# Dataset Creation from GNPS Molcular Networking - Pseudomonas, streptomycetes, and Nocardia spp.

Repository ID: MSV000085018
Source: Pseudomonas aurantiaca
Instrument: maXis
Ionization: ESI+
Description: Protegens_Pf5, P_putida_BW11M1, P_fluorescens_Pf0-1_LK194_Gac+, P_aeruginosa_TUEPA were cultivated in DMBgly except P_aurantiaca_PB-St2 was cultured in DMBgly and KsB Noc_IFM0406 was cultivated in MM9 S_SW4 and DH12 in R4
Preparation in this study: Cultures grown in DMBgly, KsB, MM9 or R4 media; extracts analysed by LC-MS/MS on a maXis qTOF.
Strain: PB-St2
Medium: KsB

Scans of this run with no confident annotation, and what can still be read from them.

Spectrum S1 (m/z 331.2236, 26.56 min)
mz[85.101]=79 [C6H13+]
mz[111.044]=107 [C6H7O2+]
mz[149.060]=63 [C9H9O2+]
mz[195.139]=185 [C12H19O2+]
mz[205.160]=43 [C14H21O+]
mz[207.139]=52 [C13H19O2+]
mz[209.154]=661 [C13H21O2+]
mz[210.158]=51
mz[221.154]=81 [C14H21O2+]
mz[233.154]=999 [C15H21O2+ (loss of C4H11NaO)]
mz[234.157]=79
mz[247.170]=306 [C16H23O2+ (loss of C3H9NaO)]
mz[250.181]=56
mz[261.185]=40 [C17H25O2+ (loss of C2H7NaO)]
mz[293.248]=508
mz[294.251]=71
mz[317.248]=58
mz[331.225]=345 [C19H32NaO3+ precursor]
-> Ion C19H32NaO3+, likely [M+Na]+ of C19H32O3; structure open. Another ion of the same compound would help confirm this.

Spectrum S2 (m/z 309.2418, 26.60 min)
mz[67.054]=154 [C5H7+]
mz[69.070]=289 [C5H9+]
mz[79.054]=118 [C6H7+]
mz[81.070]=292 [C6H9+]
mz[83.049]=97 [C5H7O+]
mz[83.086]=165 [C6H11+]
mz[85.101]=620 [C6H13+]
mz[91.054]=91 [C7H7+]
mz[93.070]=218 [C7H9+]
mz[95.049]=93 [C6H7O+]
mz[95.086]=333 [C7H11+]
mz[97.101]=112 [C7H13+]
mz[105.070]=93 [C8H9+]
mz[107.086]=189 [C8H11+]
mz[109.102]=208 [C8H13+]
mz[113.096]=381 [C7H13O+]
mz[119.086]=95 [C9H11+]
mz[121.101]=141 [C9H13+]
mz[133.102]=96 [C10H13+]
mz[135.117]=138 [C10H15+]
mz[153.091]=229 [C9H13O2+]
mz[179.143]=117 [C12H19O+]
mz[181.159]=121 [C12H21O+]
mz[195.139]=748 [C12H19O2+]
mz[195.175]=148 [C13H23O+]
mz[196.143]=109
mz[205.159]=147 [C14H21O+]
mz[207.138]=390 [C13H19O2+]
mz[209.154]=316 [C13H21O2+]
mz[223.170]=776 [C14H23O2+ (loss of C5H10O)]
mz[224.173]=94
mz[237.186]=256 [C15H25O2+ (loss of C4H8O)]
mz[265.253]=700 [C18H33O+ (loss of CO2)]
mz[266.257]=107
mz[293.248]=999
mz[294.252]=169
-> Composition C19H33O3+; not identified further.

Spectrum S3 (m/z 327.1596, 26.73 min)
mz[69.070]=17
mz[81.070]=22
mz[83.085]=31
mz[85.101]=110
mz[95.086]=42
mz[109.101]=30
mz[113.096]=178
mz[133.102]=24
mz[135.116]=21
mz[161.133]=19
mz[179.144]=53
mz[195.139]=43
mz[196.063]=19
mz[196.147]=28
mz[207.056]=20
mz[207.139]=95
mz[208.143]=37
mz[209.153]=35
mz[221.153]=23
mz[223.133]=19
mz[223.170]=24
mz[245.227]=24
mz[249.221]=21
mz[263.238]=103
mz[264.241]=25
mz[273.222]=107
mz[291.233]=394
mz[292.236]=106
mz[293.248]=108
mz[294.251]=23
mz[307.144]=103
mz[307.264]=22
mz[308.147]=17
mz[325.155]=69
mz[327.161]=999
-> Low-mass fragments fit 133.102 C10H13+, 113.096 C7H13O+, 109.101 C8H13+, 95.086 C7H11+, 85.101 C6H13+, 83.085 C6H11+, 81.070 C6H9+.

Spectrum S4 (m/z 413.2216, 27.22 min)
mz[223.087]=423 [C14H11N2O+]
mz[224.095]=999 [C14H12N2O+•]
mz[225.100]=187
mz[237.103]=55 [C15H13N2O+]
mz[265.098]=109 [C16H13N2O2+]
mz[380.189]=56
mz[395.212]=98 [C27H27N2O+ (loss of H2O)]
mz[397.244]=71
mz[411.208]=152
mz[413.223]=772 [C27H29N2O2+ precursor]
-> Ion C27H29N2O2+, likely [M+H]+ of C27H28N2O2; structure open.

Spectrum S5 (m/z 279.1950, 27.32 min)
mz[85.101]=24 [C6H13+]
mz[95.086]=16 [C7H11+]
mz[113.096]=19 [C7H13O+]
mz[167.107]=84 [C10H15O2+]
mz[195.138]=45 [C12H19O2+ (loss of C5H8O)]
mz[209.118]=349 [C12H17O3+ (loss of C5H10)]
mz[210.122]=35
mz[237.149]=44 [C14H21O3+ (loss of C3H6)]
mz[279.196]=999 [C17H27O3+ precursor]
-> Ion C17H27O3+, likely [M+H]+ of C17H26O3; structure open.

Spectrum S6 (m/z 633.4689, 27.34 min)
mz[323.220]=547 [C17H32NaO4+]
mz[324.224]=102
mz[333.241]=999 [C19H34NaO3+]
mz[334.244]=222
mz[335.220]=85 [C18H32NaO4+]
-> Ion formula probably C36H66NaO7+. This spectrum alone may not be enough to confirm it.

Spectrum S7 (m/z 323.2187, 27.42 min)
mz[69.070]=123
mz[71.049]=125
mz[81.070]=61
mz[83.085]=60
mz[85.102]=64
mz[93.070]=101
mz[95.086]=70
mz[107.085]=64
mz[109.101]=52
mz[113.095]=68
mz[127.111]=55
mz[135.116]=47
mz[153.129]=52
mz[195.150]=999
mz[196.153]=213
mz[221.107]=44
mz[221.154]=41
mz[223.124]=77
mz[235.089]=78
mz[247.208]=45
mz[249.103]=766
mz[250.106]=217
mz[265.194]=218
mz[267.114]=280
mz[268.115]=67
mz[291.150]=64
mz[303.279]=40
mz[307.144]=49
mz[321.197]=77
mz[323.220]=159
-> Low-mass fragments fit 109.101 C8H13+, 95.086 C7H11+, 93.070 C7H9+, 85.102 C6H13+, 83.085 C6H11+, 81.070 C6H9+, 71.049 C4H7O+, 69.070 C5H9+.

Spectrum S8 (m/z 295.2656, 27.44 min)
mz[67.054]=7 [C5H7+]
mz[69.070]=9 [C5H9+]
mz[81.070]=16 [C6H9+]
mz[93.070]=12 [C7H9+]
mz[95.086]=20 [C7H11+]
mz[97.028]=21 [C5H5O2+]
mz[107.086]=10 [C8H11+]
mz[109.065]=21 [C7H9O+]
mz[109.101]=10 [C8H13+]
mz[111.044]=12 [C6H7O2+]
mz[121.101]=7 [C9H13+]
mz[125.060]=14 [C7H9O2+]
mz[155.107]=9 [C9H15O2+]
mz[207.175]=12 [C14H23O+ (loss of C5H12O)]
mz[223.170]=37 [C14H23O2+ (loss of C5H12)]
mz[225.185]=47 [C14H25O2+ (loss of C5H10)]
mz[226.189]=7
mz[237.185]=49 [C15H25O2+ (loss of C4H10)]
mz[238.189]=9
mz[239.201]=174 [C15H27O2+ (loss of C4H8)]
mz[240.204]=31
mz[251.201]=24 [C16H27O2+ (loss of C3H8)]
mz[253.216]=50 [C16H29O2+ (loss of C3H6)]
mz[254.220]=10
mz[295.263]=999 [C19H35O2+ precursor]
-> Ion formula probably C19H35O2+.

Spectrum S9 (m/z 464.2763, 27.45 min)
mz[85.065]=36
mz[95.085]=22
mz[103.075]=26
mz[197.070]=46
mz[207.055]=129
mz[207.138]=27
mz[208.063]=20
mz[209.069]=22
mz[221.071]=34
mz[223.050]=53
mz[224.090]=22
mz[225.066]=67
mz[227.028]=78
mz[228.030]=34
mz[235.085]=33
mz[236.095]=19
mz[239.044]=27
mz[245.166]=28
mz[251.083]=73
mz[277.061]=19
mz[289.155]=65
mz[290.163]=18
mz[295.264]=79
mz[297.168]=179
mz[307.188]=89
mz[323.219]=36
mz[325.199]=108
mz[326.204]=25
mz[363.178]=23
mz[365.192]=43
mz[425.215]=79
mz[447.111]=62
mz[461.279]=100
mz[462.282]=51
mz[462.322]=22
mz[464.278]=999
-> Low-mass fragments fit 95.085 C7H11+, 85.065 C5H9O+.

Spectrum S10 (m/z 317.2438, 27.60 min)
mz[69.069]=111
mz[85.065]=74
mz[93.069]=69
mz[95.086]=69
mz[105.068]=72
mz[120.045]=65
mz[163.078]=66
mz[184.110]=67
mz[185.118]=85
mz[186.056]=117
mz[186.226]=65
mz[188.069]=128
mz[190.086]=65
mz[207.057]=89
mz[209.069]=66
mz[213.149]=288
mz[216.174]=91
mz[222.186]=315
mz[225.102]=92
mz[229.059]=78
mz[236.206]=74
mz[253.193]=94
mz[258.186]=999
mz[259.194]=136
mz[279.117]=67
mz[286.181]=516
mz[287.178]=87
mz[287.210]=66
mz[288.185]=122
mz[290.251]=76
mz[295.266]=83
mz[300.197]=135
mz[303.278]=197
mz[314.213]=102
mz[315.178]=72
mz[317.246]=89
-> Low-mass fragments fit 95.086 C7H11+, 85.065 C5H9O+.

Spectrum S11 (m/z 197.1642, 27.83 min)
mz[68.049]=190 [C4H6N+]
mz[70.065]=198 [C4H8N+]
mz[72.045]=75 [C3H6NO+]
mz[72.081]=41 [C4H10N+]
mz[79.056]=45
mz[81.034]=49 [C5H5O+]
mz[83.086]=43 [C6H11+]
mz[85.076]=999 [C4H9N2+]
mz[87.044]=53
mz[91.054]=312 [C7H7+]
mz[93.070]=45 [C7H9+]
mz[98.060]=292 [C5H8NO+ (loss of C6H13N)]
mz[99.045]=140
mz[124.114]=63
mz[130.122]=63
mz[133.102]=42 [C10H13+ (loss of CH8N2O)]
mz[169.076]=125
mz[179.062]=76
mz[181.116]=71
-> Ion formula probably C11H21N2O+.

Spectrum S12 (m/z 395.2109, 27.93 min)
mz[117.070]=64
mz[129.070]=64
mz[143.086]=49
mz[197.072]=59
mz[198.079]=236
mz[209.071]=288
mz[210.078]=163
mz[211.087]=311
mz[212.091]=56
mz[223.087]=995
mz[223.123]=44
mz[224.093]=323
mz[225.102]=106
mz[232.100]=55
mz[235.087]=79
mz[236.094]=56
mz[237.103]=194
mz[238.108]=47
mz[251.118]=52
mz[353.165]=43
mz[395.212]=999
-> Formula candidates: C19H31N4O3S+ 0.17. Low-mass fragments fit 129.070 C10H9+, 117.070 C9H9+.

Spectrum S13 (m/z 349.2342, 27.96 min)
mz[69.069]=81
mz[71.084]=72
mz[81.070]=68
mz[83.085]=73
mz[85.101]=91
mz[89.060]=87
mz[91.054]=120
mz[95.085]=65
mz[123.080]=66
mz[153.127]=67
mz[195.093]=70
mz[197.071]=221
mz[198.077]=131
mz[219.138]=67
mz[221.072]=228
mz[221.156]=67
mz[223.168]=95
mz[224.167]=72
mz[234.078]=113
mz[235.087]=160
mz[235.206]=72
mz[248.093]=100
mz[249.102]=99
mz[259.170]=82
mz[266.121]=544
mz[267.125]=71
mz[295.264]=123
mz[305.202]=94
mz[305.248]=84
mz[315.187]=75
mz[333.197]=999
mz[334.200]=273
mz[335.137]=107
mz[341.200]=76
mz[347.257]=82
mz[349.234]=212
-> Low-mass fragments fit 95.085 C7H11+, 91.054 C7H7+, 89.060 C4H9O2+, 83.085 C6H11+, 81.070 C6H9+.

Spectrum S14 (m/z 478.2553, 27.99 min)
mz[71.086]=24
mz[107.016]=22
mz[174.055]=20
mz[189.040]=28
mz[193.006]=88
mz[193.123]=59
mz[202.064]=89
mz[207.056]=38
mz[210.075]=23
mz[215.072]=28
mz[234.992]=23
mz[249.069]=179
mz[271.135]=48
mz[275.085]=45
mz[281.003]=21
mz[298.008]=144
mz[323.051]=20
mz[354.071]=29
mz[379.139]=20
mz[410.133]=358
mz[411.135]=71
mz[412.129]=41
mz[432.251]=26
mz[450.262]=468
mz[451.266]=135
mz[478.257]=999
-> Neutral losses: CO to 450.262. Low-mass fragments fit 71.086 C5H11+.

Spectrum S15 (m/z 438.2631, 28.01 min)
mz[91.054]=112 [C7H7+]
mz[207.056]=307
mz[208.060]=55
mz[212.041]=46
mz[225.067]=80
mz[242.082]=75 [C14H12NO3+]
mz[256.097]=51 [C15H14NO3+]
mz[270.077]=177 [C15H12NO4+]
mz[284.092]=507 [C16H14NO4+]
mz[285.095]=91
mz[303.095]=51
mz[312.159]=48 [C19H22NO3+]
mz[354.171]=999 [C21H24NO4+ (loss of C6H12)]
mz[355.174]=240
mz[356.179]=49
mz[368.186]=356 [C22H26NO4+ (loss of C5H10)]
mz[369.190]=96
-> Ion formula probably C27H36NO4+.
